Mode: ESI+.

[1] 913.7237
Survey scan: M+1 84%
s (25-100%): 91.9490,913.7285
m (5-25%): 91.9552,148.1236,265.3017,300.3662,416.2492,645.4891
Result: Composition C58H98NaO6+; not identified further. Another ion of the same compound would help confirm this. tR 19.9 min. Collision energy 27.5.

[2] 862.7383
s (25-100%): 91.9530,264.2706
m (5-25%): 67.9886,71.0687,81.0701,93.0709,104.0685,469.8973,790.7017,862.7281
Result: Low-mass fragments fit 93.0709 C7H9+, 81.0701 C6H9+. No formula scored well. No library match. tR 19.9 min. Collision energy 27.5.

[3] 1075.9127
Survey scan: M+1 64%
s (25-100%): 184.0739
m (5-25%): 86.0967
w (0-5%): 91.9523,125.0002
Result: Tentatively CCCCCC=CCC=CCCCCCCCCCCCC(=O)NC(COP(=O)([O-])OCC[N+](C)(C)C)C(C=CCCCCCCCCCCCCC)OC(=O)CCCCCCCCCC=CCCCCCCCC or a related isomer (C65H123N2O7P, [M+H]+). Estimated probability 0.51. tR 20.1 min. Collision energy 27.5.
Fragment ions: 184.0739 = C5H15NO4P+; 125.0002 = C2H6O4P+; 86.0967 = C5H12N+

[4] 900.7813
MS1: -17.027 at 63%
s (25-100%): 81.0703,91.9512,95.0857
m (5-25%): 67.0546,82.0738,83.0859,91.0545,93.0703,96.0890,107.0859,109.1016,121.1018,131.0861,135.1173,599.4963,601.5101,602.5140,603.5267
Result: Low-mass fragments fit 135.1173 C10H15+, 131.0861 C10H11+, 121.1018 C9H13+, 109.1016 C8H13+, 107.0859 C8H11+, 95.0857 C7H11+, 93.0703 C7H9+, 91.0545 C7H7+, 83.0859 C6H11+, 81.0703 C6H9+, 67.0546 C5H7+. No formula scored well. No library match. tR 20.1 min. Collision energy 27.5.

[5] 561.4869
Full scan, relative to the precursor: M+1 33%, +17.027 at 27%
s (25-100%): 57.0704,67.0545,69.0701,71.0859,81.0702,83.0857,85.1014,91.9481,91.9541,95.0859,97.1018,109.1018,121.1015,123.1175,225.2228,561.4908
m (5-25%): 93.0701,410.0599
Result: Composition C36H65O4+; not identified further. This scan alone may not settle the call. Estimated probability 0.97. tR 20.1 min. Collision energy 27.5.
Fragment ions: 561.4908 = precursor; 225.2228 = C15H29O+; 123.1175 = C9H15+; 121.1015 = C9H13+; 109.1018 = C8H13+; 97.1018 = C7H13+; 95.0859 = C7H11+; 93.0701 = C7H9+; 85.1014 = C6H13+; 83.0857 = C6H11+; 81.0702 = C6H9+; 71.0859 = C5H11+; 69.0701 = C5H9+; 67.0545 = C5H7+; 57.0704 = C4H9+

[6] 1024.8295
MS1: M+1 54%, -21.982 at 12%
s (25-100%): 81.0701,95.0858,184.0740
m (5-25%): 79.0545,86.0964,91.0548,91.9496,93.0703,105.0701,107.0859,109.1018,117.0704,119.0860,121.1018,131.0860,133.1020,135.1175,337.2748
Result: Low-mass fragments fit 135.1175 C10H15+, 133.1020 C10H13+, 131.0860 C10H11+, 121.1018 C9H13+, 119.0860 C9H11+, 117.0704 C9H9+, 109.1018 C8H13+, 107.0859 C8H11+, 105.0701 C8H9+, 95.0858 C7H11+, 93.0703 C7H9+, 91.0548 C7H7+, 86.0964 C5H12N+, 81.0701 C6H9+, 79.0545 C6H7+. Commonly read as 91.0548 (benzyl or tropylium), though other structures fit. No formula scored well. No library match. tR 20.1 min. Collision energy 27.5.

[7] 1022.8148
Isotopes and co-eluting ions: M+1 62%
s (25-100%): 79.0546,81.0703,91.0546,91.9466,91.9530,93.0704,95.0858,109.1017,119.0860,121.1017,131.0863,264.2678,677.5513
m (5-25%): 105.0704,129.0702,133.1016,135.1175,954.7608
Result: Tentative composition C67H108NO6+. Class: Glycerolipids. Estimated probability 0.78. tR 20.1 min. Collision energy 27.5.
Fragment ions: 954.7608 = C62H100NO6+ (C5H8 lost); 677.5513 = C45H73O4+; 264.2678 = C18H34N+; 135.1175 = C10H15+; 133.1016 = C10H13+; 131.0863 = C10H11+; 129.0702 = C10H9+; 121.1017 = C9H13+; 119.0860 = C9H11+; 109.1017 = C8H13+; 105.0704 = C8H9+; 95.0858 = C7H11+; 93.0704 = C7H9+; 91.0546 = C7H7+; 81.0703 = C6H9+; 79.0546 = C6H7+

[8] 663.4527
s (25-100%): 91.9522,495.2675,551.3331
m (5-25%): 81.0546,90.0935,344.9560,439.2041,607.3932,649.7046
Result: [M+H]+ of C42H63O4P; probably Tris(2,4-di-tert-butylphenyl)phosphate, CC(C)(C)c1ccc(OP(=O)(Oc2ccc(C(C)(C)C)cc2C(C)(C)C)Oc2ccc(C(C)(C)C)cc2C(C)(C)C)c(C(C)(C)C)c1 or a near isomer. Class: Organic phosphoric acids and derivatives. Estimated probability 0.73. tR 20.0 min. Collision energy 27.5.
Fragment ions: 607.3932 = C38H56O4P+ (C4H8 lost); 551.3331 = C34H48O4P+; 495.2675 = C30H40O4P+; 439.2041 = C26H32O4P+
Chance of each structure for C42H63O4P [M+H]+: Tris(2,4-di-tert-butylphenyl)phosphate, CC(C)(C)c1ccc(OP(=O)(Oc2ccc(C(C)(C)C)cc2C(C)(C)C)Oc2ccc(C(C)(C)C)cc2C(C)(C)C)c(C(C)(C)C)c1 (0.48); tris(3,5-ditert-butylphenyl) phosphate, CC(C)(C)c1cc(OP(=O)(Oc2cc(C(C)(C)C)cc(C(C)(C)C)c2)Oc2cc(C(C)(C)C)cc(C(C)(C)C)c2)cc(C(C)(C)C)c1 (0.04); something else (0.48)

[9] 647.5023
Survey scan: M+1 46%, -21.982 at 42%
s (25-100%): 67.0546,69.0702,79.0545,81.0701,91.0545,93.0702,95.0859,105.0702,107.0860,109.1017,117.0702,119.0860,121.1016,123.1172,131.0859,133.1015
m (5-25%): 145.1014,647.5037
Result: Tentative composition C41H68NaO4+. Another ion of the same compound would help confirm this. Estimated probability 0.89. tR 20.0 min. Collision energy 27.5.
Fragment ions: 647.5037 = precursor; 145.1014 = C11H13+; 133.1015 = C10H13+; 131.0859 = C10H11+; 123.1172 = C9H15+; 121.1016 = C9H13+; 119.0860 = C9H11+; 117.0702 = C9H9+; 109.1017 = C8H13+; 107.0860 = C8H11+; 105.0702 = C8H9+; 95.0859 = C7H11+; 93.0702 = C7H9+; 91.0545 = C7H7+; 81.0701 = C6H9+; 79.0545 = C6H7+; 69.0702 = C5H9+; 67.0546 = C5H7+

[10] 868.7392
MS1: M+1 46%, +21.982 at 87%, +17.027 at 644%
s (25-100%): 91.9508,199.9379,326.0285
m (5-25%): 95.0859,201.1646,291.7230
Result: Tentative composition C55H98NO6+. Some main peaks are unassigned, so the spectrum may be mixed. tR 20.1 min. Collision energy 27.5.

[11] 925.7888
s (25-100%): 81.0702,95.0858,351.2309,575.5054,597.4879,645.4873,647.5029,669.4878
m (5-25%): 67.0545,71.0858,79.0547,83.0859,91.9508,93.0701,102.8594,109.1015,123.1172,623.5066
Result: Composition C58H105N2O6+; not identified further. Another ion of the same compound would help confirm this. Estimated probability 0.97. The spectrum may be mixed. tR 20.0 min. Collision energy 27.5.
Fragment ions: 647.5029 = C38H67N2O6+; 645.4873 = C38H65N2O6+; 623.5066 = C41H67O4+; 575.5054 = C37H67O4+; 123.1172 = C9H15+; 109.1015 = C8H13+; 95.0858 = C7H11+; 93.0701 = C7H9+; 83.0859 = C6H11+; 81.0702 = C6H9+; 79.0547 = C6H7+; 71.0858 = C5H11+; 67.0545 = C5H7+

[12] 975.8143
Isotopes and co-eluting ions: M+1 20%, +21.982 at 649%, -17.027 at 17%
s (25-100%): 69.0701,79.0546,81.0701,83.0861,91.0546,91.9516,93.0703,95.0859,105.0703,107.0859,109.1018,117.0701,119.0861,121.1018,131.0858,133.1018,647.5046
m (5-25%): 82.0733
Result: Tentative composition C62H107N2O6+. Another ion of the same compound would help confirm this. Estimated probability 0.73. tR 20.0 min. Collision energy 27.5.
Fragment ions: 133.1018 = C10H13+; 131.0858 = C10H11+; 121.1018 = C9H13+; 119.0861 = C9H11+; 117.0701 = C9H9+; 109.1018 = C8H13+; 107.0859 = C8H11+; 105.0703 = C8H9+; 95.0859 = C7H11+; 93.0703 = C7H9+; 91.0546 = C7H7+; 83.0861 = C6H11+; 81.0701 = C6H9+; 79.0546 = C6H7+; 69.0701 = C5H9+

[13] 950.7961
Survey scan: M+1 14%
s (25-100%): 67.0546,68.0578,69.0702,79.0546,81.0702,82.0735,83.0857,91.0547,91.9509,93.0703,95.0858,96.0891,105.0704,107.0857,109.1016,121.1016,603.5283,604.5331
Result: Low-mass fragments fit 121.1016 C9H13+, 109.1016 C8H13+, 107.0857 C8H11+, 105.0704 C8H9+, 95.0858 C7H11+, 93.0703 C7H9+, 91.0547 C7H7+, 83.0857 C6H11+, 81.0702 C6H9+, 79.0546 C6H7+, 69.0702 C5H9+, 67.0546 C5H7+. Commonly read as 91.0547 (benzyl or tropylium), though other structures fit. No formula scored well. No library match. tR 20.0 min. Collision energy 27.5.

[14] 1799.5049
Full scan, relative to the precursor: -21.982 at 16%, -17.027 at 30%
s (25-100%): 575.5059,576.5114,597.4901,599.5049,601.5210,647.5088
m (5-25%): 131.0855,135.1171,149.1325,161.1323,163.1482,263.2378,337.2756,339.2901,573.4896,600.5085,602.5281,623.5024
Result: Composition C116H200NO12+; not identified further. Another ion of the same compound would help confirm this. Some main peaks are unassigned, so the spectrum may be mixed. tR 20.0 min. Collision energy 27.5.

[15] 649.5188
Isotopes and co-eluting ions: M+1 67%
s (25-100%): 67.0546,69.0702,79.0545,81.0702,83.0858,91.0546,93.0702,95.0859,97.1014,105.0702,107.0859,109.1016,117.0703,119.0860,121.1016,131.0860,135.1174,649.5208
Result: Ion C43H69O4+, likely [M+H-H2O]+ of C43H70O5; structure open. Class: Glycerolipids. Estimated probability 0.88. tR 20.0 min. Collision energy 27.5.
Fragment ions: 649.5208 = precursor; 135.1174 = C10H15+; 131.0860 = C10H11+; 121.1016 = C9H13+; 119.0860 = C9H11+; 117.0703 = C9H9+; 109.1016 = C8H13+; 107.0859 = C8H11+; 105.0702 = C8H9+; 97.1014 = C7H13+; 95.0859 = C7H11+; 93.0702 = C7H9+; 91.0546 = C7H7+; 83.0858 = C6H11+; 81.0702 = C6H9+; 79.0545 = C6H7+; 69.0702 = C5H9+; 67.0546 = C5H7+

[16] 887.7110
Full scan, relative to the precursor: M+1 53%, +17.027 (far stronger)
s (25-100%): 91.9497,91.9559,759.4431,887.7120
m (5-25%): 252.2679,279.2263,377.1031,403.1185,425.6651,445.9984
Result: Tentative composition C56H96NaO6+. Another ion of the same compound would help confirm this. Some main peaks are unassigned, so the spectrum may be mixed. tR 19.9 min. Collision energy 27.5.

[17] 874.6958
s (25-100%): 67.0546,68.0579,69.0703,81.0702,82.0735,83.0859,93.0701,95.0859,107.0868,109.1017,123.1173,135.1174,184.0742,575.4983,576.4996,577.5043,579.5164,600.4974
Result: Low-mass fragments fit 135.1174 C10H15+, 123.1173 C9H15+, 109.1017 C8H13+, 107.0868 C8H11+, 95.0859 C7H11+, 93.0701 C7H9+, 83.0859 C6H11+, 81.0702 C6H9+, 69.0703 C5H9+, 67.0546 C5H7+. No formula scored well. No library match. The spectrum may be mixed. tR 19.9 min. Collision energy 27.5.

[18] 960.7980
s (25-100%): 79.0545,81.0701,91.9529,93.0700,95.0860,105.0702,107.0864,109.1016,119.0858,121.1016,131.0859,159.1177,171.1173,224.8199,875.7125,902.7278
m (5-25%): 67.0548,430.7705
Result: Low-mass fragments fit 171.1173 C13H15+, 159.1177 C12H15+, 131.0859 C10H11+, 121.1016 C9H13+, 119.0858 C9H11+, 109.1016 C8H13+, 107.0864 C8H11+, 105.0702 C8H9+, 95.0860 C7H11+, 93.0700 C7H9+, 81.0701 C6H9+, 79.0545 C6H7+, 67.0548 C5H7+. No formula scored well. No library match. tR 20.1 min. Collision energy 27.5.

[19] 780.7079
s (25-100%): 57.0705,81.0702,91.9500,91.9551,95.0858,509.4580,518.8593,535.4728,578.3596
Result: Tentative composition C48H94NO6+. Estimated probability 0.80. tR 20.0 min. Collision energy 27.5.
Fragment ions: 535.4728 = C34H63O4+; 509.4580 = C32H61O4+; 95.0858 = C7H11+; 81.0702 = C6H9+; 57.0705 = C4H9+

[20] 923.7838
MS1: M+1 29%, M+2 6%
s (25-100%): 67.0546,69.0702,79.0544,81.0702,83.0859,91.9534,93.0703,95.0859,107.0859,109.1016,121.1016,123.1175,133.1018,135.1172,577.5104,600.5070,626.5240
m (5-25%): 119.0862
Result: Tentative composition C58H103N2O6+. Another ion of the same compound would help confirm this. Estimated probability 0.65. tR 20.0 min. Collision energy 27.5.
Fragment ions: 577.5104 = C39H65N2O+; 135.1172 = C10H15+; 133.1018 = C10H13+; 123.1175 = C9H15+; 121.1016 = C9H13+; 119.0862 = C9H11+; 109.1016 = C8H13+; 107.0859 = C8H11+; 95.0859 = C7H11+; 93.0703 = C7H9+; 83.0859 = C6H11+; 81.0702 = C6H9+; 79.0544 = C6H7+; 69.0702 = C5H9+; 67.0546 = C5H7+

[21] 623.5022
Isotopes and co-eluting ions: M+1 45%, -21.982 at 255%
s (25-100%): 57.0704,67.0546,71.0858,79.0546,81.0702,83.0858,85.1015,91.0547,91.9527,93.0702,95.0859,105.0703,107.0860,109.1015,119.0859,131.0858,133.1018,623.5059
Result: Tentative composition C41H67O4+. tR 20.1 min. Collision energy 27.5.
Fragment ions: 623.5059 = precursor; 133.1018 = C10H13+; 131.0858 = C10H11+; 119.0859 = C9H11+; 109.1015 = C8H13+; 107.0860 = C8H11+; 105.0703 = C8H9+; 95.0859 = C7H11+; 93.0702 = C7H9+; 91.0547 = C7H7+; 85.1015 = C6H13+; 83.0858 = C6H11+; 81.0702 = C6H9+; 79.0546 = C6H7+; 71.0858 = C5H11+; 67.0546 = C5H7+; 57.0704 = C4H9+

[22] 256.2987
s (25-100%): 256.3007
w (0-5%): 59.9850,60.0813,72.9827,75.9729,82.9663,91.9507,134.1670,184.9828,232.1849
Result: Tentative composition C17H38N+. tR 19.9 min. Collision energy 27.5.

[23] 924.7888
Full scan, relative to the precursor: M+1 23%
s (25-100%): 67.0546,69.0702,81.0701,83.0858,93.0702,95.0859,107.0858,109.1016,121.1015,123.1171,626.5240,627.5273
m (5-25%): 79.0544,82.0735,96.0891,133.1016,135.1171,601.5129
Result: Composition C59H104NO6+; not identified further. What was isolated is the M+2 isotope of that ion. Estimated probability 0.91. tR 20.1 min. Collision energy 27.5.

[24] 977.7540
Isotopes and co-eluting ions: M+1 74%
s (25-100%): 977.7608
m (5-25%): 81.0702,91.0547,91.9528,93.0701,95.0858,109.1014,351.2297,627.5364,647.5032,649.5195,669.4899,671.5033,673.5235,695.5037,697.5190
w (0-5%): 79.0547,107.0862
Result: Tentative composition C63H102NaO6+. tR 20.1 min. Collision energy 27.5.
Fragment ions: 977.7608 = precursor; 351.2297 = C22H32NaO2+; 109.1014 = C8H13+; 107.0862 = C8H11+; 95.0858 = C7H11+; 93.0701 = C7H9+; 91.0547 = C7H7+; 81.0702 = C6H9+; 79.0547 = C6H7+

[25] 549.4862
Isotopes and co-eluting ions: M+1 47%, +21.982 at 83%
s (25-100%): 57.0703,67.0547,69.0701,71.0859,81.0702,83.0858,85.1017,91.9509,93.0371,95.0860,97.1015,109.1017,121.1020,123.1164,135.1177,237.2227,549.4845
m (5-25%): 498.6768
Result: Low-mass fragments fit 135.1177 C10H15+, 121.1020 C9H13+, 109.1017 C8H13+, 97.1015 C7H13+, 95.0860 C7H11+, 85.1017 C6H13+, 83.0858 C6H11+, 81.0702 C6H9+, 71.0859 C5H11+, 69.0701 C5H9+, 67.0547 C5H7+, 57.0703 C4H9+. No formula scored well. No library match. tR 19.9 min. Collision energy 27.5.

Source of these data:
Sample origin: Mus musculus
MS platform: Thermo Q Exactive Orbitrap
Material: blood plasma
Treatment: dimethyl fumarate
Medium: control diet
Sample: chromatography: Reversed phase; Thermo Acclaim C30 (150 x 2.1mm,3um); diet: ctrl
Project: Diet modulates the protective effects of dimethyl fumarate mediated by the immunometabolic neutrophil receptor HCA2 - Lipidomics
